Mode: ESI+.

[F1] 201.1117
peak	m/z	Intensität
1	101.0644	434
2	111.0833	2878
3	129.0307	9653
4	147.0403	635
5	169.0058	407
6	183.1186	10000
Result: Best ion formula, uncertain: C10H17O4+. This scan alone may not settle the call. Much of the strong signal is not assigned to this ion. Eluted at 6.9 min.

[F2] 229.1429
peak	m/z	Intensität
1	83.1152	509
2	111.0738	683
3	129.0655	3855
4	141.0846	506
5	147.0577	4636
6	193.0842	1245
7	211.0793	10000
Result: Best ion formula, uncertain: C12H21O4+. This scan alone may not settle the call. Much of the strong signal is not assigned to this ion. Eluted at 6.9 min.

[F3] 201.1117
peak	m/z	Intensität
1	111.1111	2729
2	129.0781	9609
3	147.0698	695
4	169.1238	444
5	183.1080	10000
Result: Best ion formula, uncertain: C10H17O4+. This scan alone may not settle the call. Much of the strong signal is not assigned to this ion. Eluted at 6.9 min.

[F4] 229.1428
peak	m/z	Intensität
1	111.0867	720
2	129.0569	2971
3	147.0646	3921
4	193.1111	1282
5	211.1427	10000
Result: Best ion formula, uncertain: C12H21O4+. This scan alone may not settle the call. Much of the strong signal is not assigned to this ion. Eluted at 7.0 min.

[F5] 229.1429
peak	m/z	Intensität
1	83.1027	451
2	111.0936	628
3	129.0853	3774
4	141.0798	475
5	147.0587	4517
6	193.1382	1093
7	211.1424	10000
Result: Best ion formula, uncertain: C12H21O4+. This scan alone may not settle the call. Much of the strong signal is not assigned to this ion. Eluted at 6.9 min.

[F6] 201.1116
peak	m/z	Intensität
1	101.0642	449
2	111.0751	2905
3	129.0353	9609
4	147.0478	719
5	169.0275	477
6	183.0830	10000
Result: Best ion formula, uncertain: C10H17O4+. This scan alone may not settle the call. Much of the strong signal is not assigned to this ion. Eluted at 6.9 min.

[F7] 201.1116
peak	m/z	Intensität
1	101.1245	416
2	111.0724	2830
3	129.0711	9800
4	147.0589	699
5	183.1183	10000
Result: Best ion formula, uncertain: C10H17O4+. This scan alone may not settle the call. Much of the strong signal is not assigned to this ion. Eluted at 7.0 min.

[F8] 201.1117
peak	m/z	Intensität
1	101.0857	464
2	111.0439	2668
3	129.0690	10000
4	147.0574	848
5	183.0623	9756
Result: Best ion formula, uncertain: C10H17O4+. This scan alone may not settle the call. Eluted at 6.8 min.
Peaks:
129.0690: C10H9+ (loss of H8O4)
111.0439: C6H7O2+ (loss of C4H10O2)

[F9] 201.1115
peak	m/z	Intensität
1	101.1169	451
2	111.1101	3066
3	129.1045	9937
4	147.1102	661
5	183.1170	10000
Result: Best ion formula, uncertain: C10H17O4+. This scan alone may not settle the call. Much of the strong signal is not assigned to this ion. Eluted at 7.0 min.

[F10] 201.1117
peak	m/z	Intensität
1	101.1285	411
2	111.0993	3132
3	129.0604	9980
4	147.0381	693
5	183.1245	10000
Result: Best ion formula, uncertain: C10H17O4+. This scan alone may not settle the call. Much of the strong signal is not assigned to this ion. Eluted at 6.8 min.

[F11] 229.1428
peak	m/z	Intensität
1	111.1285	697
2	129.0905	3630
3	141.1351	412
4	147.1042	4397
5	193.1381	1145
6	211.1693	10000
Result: Best ion formula, uncertain: C12H21O4+. This scan alone may not settle the call. Much of the strong signal is not assigned to this ion. Eluted at 6.9 min.

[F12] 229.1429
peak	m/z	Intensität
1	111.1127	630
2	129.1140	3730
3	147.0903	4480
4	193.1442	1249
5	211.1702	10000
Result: Best ion formula, uncertain: C12H21O4+. This scan alone may not settle the call. Much of the strong signal is not assigned to this ion. Eluted at 6.9 min.

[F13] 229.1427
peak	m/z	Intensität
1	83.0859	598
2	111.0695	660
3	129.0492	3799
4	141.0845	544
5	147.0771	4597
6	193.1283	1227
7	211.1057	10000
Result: Best ion formula, uncertain: C12H21O4+. This scan alone may not settle the call. Much of the strong signal is not assigned to this ion. Eluted at 6.9 min.

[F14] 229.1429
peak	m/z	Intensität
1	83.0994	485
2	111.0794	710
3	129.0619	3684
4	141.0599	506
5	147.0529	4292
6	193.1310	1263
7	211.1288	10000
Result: Best ion formula, uncertain: C12H21O4+. This scan alone may not settle the call. Eluted at 7.0 min.

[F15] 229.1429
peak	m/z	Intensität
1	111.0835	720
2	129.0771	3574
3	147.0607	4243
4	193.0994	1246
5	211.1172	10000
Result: Composition C12H21O4+; not identified further. This scan alone may not settle the call. Much of the strong signal is not assigned to this ion. Eluted at 6.8 min.

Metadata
Species: Homo sapiens
MS platform: LTQ Orbitrap Velos (Thermo Scientific)
Preparation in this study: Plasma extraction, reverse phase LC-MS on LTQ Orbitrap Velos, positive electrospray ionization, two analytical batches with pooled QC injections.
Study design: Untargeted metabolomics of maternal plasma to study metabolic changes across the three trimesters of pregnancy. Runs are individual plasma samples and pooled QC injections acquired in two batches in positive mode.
This injection: material: maternal plasma
Project: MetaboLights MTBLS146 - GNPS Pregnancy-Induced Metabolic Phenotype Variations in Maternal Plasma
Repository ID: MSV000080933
